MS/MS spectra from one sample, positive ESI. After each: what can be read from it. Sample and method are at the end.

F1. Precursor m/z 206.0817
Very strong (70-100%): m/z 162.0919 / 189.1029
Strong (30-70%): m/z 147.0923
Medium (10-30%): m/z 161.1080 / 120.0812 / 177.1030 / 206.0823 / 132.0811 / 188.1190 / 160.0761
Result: Composition C11H12NO3+; not identified further. This scan alone may not settle the call. Energy setting: 50.

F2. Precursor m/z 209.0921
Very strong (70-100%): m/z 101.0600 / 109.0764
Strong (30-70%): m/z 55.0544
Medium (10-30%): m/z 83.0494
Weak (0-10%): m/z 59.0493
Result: C10H13N2O3+; most likely C10H12N2O3 as [M+H]+. No structure assigned. Estimated probability 0.74. Energy setting: 30.
Assigned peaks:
109.0764 C6H9N2+
101.0600 C5H9O2+
83.0494 C5H7O+
59.0493 C3H7O+
55.0544 C4H7+

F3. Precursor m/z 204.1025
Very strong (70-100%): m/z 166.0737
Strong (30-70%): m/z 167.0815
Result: Ion formula probably C12H14NO2+. This scan alone may not settle the call. Much of the strong signal is not assigned to this ion. Energy setting: 80.

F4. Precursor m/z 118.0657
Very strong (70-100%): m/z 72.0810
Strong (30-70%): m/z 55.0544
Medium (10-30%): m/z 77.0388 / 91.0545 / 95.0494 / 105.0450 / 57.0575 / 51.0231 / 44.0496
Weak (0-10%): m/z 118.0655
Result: Ion formula probably C8H8N+. This spectrum alone may not be enough to confirm it. Much of the strong signal is not assigned to this ion. Energy setting: 110.

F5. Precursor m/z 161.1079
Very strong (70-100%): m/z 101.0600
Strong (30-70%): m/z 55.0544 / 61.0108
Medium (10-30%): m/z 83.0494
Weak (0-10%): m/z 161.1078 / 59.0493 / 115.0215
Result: Composition C10H13N2+; not identified further. This scan alone may not settle the call. Much of the strong signal is not assigned to this ion. Energy setting: 20.

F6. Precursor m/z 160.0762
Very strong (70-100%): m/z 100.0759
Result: Composition C10H10NO+; not identified further. Energy setting: 50.

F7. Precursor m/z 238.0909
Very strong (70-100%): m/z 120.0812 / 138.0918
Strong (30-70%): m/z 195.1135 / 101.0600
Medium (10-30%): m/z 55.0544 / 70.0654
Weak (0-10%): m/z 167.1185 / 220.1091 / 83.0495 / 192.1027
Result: Ion formula probably C11H13N2O4+. What was isolated is the M+1 isotope of that ion. Estimated probability 0.81. Energy setting: 30.

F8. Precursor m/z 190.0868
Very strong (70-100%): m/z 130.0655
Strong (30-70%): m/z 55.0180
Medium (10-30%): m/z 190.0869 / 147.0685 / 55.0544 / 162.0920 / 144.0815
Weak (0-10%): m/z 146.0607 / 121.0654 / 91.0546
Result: Tentatively Indole-3-propionic acid, O=C(O)CCc1c[nH]c2ccccc12 (C11H11NO2, [M+H]+). Likely class: Indoles and derivatives. Estimated probability 0.52. Energy setting: 60.
Ranked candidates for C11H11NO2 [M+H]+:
Indole-3-propionic acid, O=C(O)CCc1c[nH]c2ccccc12, p=0.52
something else, p=0.48
Assigned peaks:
190.0869 C11H12NO2+ (precursor)
162.0920 C10H12NO+ (loss of CO)
147.0685 C9H9NO+•
146.0607 C9H8NO+ (loss of C2H4O)
144.0815 C10H10N+ (loss of CH2O2)
130.0655 C9H8N+ (loss of C2H4O2)
121.0654 C8H9O+ (loss of C3H3NO)
91.0546 C7H7+ (loss of C4H5NO2)
55.0544 C4H7+
55.0180 C3H3O+

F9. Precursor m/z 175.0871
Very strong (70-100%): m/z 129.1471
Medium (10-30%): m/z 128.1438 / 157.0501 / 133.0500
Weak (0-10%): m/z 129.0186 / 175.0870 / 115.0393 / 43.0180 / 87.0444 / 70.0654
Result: Ion formula probably C10H11N2O+. This scan alone may not settle the call. Much of the strong signal is not assigned to this ion. Energy setting: 30.

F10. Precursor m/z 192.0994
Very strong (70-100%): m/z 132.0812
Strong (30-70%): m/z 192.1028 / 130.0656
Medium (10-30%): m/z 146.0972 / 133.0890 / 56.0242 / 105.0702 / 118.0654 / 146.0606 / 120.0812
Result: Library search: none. Formula: undetermined. Fragments with one fitting formula: 146.0606 C9H8NO+, 120.0812 C8H10N+, 118.0654 C8H8N+. Energy setting: 60.

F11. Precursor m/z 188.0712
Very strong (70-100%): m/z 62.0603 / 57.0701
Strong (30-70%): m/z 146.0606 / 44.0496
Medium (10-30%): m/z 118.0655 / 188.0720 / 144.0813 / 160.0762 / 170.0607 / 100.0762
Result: Composition C11H10NO2+; not identified further. Energy setting: 50.

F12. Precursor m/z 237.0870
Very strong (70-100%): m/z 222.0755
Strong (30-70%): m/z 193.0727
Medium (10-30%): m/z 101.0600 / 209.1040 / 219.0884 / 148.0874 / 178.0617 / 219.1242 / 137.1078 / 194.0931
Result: Ion formula probably C11H13N2O4+. This scan alone may not settle the call. Energy setting: 30.

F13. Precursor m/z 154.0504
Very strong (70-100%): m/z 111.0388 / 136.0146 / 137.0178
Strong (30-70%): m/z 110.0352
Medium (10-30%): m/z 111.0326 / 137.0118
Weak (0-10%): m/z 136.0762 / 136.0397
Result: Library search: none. Formula: undetermined. Fragments with one fitting formula: 110.0352 C4H4N3O+. Energy setting: 40.

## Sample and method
Instrument: Thermo Orbitrap Exploris 480
Extract: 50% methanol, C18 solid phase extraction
Clinical group: healthy control
Material: feces
Run details: condition: Control; chromatography: Reversed phase; CORTECS UPLC T3 (50 x 2.1mm, 1.6um); sample source: Fecal sample
Dataset: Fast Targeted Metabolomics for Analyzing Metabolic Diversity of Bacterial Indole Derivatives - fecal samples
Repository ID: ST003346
